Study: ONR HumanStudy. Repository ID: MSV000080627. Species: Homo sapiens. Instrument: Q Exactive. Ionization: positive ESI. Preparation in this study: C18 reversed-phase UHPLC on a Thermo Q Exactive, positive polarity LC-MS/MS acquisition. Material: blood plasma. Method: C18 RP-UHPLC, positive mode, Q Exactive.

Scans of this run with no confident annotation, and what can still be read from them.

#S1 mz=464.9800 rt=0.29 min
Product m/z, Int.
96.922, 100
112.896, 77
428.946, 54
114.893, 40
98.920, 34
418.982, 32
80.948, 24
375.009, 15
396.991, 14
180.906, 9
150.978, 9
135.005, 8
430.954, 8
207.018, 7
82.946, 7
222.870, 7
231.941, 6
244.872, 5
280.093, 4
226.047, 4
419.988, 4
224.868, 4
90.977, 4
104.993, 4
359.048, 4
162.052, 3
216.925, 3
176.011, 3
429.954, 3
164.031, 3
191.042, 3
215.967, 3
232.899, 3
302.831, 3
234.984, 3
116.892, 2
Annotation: Likely inorganic or metal-containing ion.

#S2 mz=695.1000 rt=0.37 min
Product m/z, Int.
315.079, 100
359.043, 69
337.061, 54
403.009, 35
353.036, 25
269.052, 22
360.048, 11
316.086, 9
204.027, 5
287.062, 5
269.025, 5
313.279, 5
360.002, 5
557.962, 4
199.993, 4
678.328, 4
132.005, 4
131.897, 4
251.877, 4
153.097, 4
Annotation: Ranked ion formulas (unconfirmed): C34H24NaO15+ (83% of fragment height). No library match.

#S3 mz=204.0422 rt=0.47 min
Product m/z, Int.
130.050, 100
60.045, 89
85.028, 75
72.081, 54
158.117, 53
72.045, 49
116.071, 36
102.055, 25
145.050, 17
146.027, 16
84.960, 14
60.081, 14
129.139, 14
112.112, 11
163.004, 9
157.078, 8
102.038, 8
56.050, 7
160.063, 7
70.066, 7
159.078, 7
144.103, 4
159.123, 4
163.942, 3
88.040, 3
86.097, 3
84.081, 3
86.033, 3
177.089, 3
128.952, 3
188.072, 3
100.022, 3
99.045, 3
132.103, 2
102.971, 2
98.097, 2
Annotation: By mass alone: 130.050 C5H8NO3+, 116.071 C5H10NO2+, 102.055 C4H8NO2+, 85.028 C4H5O2+, 72.081 C4H10N+, 72.045 C3H6NO+, 70.066 C4H8N+, 60.081 C3H10N+, 60.045 C2H6NO+, 56.050 C3H6N+. No confident formula. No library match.

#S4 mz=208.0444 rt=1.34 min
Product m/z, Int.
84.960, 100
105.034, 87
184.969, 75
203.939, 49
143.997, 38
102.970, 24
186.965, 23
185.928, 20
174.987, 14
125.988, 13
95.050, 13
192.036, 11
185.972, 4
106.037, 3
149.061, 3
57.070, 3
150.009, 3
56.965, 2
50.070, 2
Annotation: Likely inorganic or metal-containing ion.

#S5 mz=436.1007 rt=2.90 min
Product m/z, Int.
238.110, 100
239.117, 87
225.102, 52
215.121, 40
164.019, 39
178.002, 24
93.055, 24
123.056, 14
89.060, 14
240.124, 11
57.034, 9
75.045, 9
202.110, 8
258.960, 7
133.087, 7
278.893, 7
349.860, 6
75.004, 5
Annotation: By mass alone: 93.055 C3H9O3+, 89.060 C4H9O2+, 75.045 C3H7O2+, 57.034 C3H5O+. No confident formula. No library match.

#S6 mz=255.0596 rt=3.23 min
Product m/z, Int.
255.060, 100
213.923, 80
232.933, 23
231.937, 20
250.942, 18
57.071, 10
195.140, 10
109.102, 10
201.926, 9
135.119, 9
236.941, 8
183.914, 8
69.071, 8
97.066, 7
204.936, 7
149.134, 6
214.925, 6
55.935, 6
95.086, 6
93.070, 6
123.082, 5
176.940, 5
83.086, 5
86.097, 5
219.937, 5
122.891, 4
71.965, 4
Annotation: No confident formula. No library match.

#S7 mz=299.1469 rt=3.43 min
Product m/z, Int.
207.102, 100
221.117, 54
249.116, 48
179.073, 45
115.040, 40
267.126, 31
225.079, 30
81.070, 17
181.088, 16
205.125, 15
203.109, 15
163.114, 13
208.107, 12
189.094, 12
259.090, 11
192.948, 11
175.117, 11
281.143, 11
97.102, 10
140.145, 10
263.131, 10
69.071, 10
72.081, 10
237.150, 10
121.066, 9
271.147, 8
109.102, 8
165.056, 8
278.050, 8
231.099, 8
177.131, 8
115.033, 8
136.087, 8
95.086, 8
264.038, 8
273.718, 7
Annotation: By mass alone: 121.066 C8H9O+, 95.086 C7H11+, 81.070 C6H9+, 72.081 C4H10N+, 69.071 C5H9+. No confident formula. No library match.

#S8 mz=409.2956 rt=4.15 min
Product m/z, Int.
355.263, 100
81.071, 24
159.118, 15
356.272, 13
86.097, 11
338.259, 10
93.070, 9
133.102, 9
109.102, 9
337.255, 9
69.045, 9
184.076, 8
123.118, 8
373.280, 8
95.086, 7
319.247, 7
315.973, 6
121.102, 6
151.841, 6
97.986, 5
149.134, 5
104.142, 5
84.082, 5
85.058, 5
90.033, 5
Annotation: Neutral losses: 3 H2O to 355.263. By mass alone: 121.102 C9H13+, 109.102 C8H13+, 95.086 C7H11+, 93.070 C7H9+, 86.097 C5H12N+, 84.082 C5H10N+, 81.071 C6H9+, 69.045 C3H5N2+. No confident formula. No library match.

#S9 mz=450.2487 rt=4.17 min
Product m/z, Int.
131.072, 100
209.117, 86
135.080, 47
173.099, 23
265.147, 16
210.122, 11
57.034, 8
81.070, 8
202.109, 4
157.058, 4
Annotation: Best ion formula, uncertain: C24H36NO7+. Another ion of the same compound would help confirm this.

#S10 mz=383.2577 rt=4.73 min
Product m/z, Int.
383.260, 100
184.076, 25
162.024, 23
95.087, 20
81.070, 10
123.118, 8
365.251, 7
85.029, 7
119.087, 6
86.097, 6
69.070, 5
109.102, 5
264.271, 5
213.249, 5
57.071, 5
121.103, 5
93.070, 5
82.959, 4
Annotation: By mass alone: 119.087 C9H11+, 109.102 C8H13+, 93.070 C7H9+, 86.097 C5H12N+, 85.029 C4H5O2+, 81.070 C6H9+, 69.070 C5H9+, 57.071 C4H9+. No confident formula. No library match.

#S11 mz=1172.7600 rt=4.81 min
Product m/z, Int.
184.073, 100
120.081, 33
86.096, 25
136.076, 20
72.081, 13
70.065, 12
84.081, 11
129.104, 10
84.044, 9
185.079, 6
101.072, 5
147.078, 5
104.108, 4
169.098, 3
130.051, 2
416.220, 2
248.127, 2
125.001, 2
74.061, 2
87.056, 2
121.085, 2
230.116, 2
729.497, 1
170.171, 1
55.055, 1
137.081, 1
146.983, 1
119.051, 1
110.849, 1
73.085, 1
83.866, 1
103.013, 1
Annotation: By mass alone: 120.081 C8H10N+, 86.096 C5H12N+, 84.081 C5H10N+, 84.044 C4H6NO+, 72.081 C4H10N+, 70.065 C4H8N+. No confident formula. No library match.

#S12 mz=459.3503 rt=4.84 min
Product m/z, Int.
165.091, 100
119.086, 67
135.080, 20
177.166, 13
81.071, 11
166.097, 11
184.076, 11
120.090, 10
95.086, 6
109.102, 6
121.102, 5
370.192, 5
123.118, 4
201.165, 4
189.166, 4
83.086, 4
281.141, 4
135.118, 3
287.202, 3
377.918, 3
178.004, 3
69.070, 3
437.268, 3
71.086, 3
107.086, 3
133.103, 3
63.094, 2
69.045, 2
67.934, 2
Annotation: Likely formula C29H46O4 ([M+H]+, ion C29H47O4+). Likely class: Prenol lipids.
Ranked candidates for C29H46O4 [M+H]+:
- CC(=CCCC(C)CCCC(C)CCCC1(C)CCc2c(C)c(O)c(C)c(C)c2O1)C(=O)O (in silico) 0.13
- Cc1c(C)c2c(c(C=O)c1O)CCC(C)(C(=O)CCC(C)CCCC(C)CCCC(C)C)O2 0.04
- not listed 0.83
Fragment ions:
- 201.165 C15H21+
- 165.091 C10H13O2+
- 135.080 C9H11O+
- 123.118 C9H15+
- 121.102 C9H13+
- 119.086 C9H11+
- 109.102 C8H13+
- 95.086 C7H11+
- 81.071 C6H9+

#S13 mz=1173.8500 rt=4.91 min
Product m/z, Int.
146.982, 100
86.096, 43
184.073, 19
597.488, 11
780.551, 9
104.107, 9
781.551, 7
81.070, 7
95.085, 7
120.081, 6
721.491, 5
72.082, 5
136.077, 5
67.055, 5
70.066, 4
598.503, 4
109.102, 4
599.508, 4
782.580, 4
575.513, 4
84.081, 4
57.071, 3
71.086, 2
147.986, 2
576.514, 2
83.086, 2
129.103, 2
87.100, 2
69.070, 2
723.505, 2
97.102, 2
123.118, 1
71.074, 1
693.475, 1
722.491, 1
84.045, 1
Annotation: By mass alone: 120.081 C8H10N+, 104.107 C5H14NO+, 95.085 C7H11+, 86.096 C5H12N+, 81.070 C6H9+. No confident formula. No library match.

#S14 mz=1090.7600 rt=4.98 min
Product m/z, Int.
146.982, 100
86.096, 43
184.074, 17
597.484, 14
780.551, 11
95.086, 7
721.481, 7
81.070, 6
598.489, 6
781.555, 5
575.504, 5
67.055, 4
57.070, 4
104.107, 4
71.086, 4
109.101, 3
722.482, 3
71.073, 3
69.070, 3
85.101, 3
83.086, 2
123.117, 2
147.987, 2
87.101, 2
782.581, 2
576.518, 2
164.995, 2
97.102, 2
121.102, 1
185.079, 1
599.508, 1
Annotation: By mass alone: 95.086 C7H11+, 86.096 C5H12N+, 81.070 C6H9+. No confident formula. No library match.

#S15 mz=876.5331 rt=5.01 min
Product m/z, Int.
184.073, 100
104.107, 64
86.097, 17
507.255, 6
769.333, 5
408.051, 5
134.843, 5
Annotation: Likely formula C48H78NO11P ([M+H]+, ion C48H79NO11P+). Likely class: Glycerophospholipids.
Ranked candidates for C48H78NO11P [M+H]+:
- CCC=CCC=CCC=CCC=CCC=CCCCC(=O)OC(COC(=O)CCCC=CCC1C(O)CC(=O)C1C=CC(O)CCCCC)COP(=O)([O-])OCC[N+](C)(C)C 0.04
- CCC=CCC=CCC=CCC=CCC=CCCCC(=O)OCC(COP(=O)([O-])OCC[N+](C)(C)C)OC(=O)CCCC=CCC1C(O)CC(=O)C1C=CC(O)CCCCC 0.04
- CCC=CCC(O)C=CC=CCC=CC=CC(O)C=CCCCC(=O)OCC(COP(=O)([O-])OCC[N+](C)(C)C)OC(=O)CCCCCCCCc1oc(CCC)c(C)c1C 0.03
- not listed 0.89
Fragment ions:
- 184.073 C5H15NO4P+
- 104.107 C5H14NO+
- 86.097 C5H12N+
